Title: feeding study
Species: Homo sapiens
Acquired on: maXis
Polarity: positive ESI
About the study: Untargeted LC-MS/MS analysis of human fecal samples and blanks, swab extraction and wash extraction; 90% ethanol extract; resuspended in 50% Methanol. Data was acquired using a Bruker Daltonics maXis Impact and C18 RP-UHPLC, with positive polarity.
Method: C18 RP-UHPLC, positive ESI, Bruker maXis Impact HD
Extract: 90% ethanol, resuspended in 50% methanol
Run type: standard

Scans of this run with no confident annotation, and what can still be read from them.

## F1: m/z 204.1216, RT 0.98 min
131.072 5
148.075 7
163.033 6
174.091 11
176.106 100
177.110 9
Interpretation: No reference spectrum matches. Candidate ion formulas, none certain: C9H18NO4+ (75% of fragment height).

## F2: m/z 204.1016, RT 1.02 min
148.076 9 C9H10NO+ loss of C3H4O
176.107 100 C11H14NO+ loss of CO
177.109 15
204.101 25 C12H14NO2+ (precursor)
Interpretation: C12H14NO2+; most likely C12H13NO2 as [M+H]+. No structure assigned.
Chance of each structure for C12H13NO2 [M+H]+: 0.37 1-ethyl-5-hydroxy-2-methylindole-3-carbaldehyde, CCn1c(C)c(C=O)c2cc(O)ccc21 | 0.63 none of these

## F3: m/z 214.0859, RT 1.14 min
115.075 5
123.079 7
130.063 5
158.060 8 C10H8NO+ loss of C3H4O
172.989 5
184.038 10 C11H6NO2+ loss of C2H6
184.076 6 C12H10NO+ loss of CH2O
186.055 58 C11H8NO2+ loss of C2H4
187.056 8
188.064 5
198.055 5 C12H8NO2+ loss of CH4
212.072 16
214.086 100 C13H12NO2+ (precursor)
Interpretation: C13H12NO2+; most likely C13H11NO2 as [M+H]+. No structure assigned.
Chance of each structure for C13H11NO2 [M+H]+: 0.32 O=Cc1cc2cccc3c2n(c1=O)CCC3 | 0.68 none of these
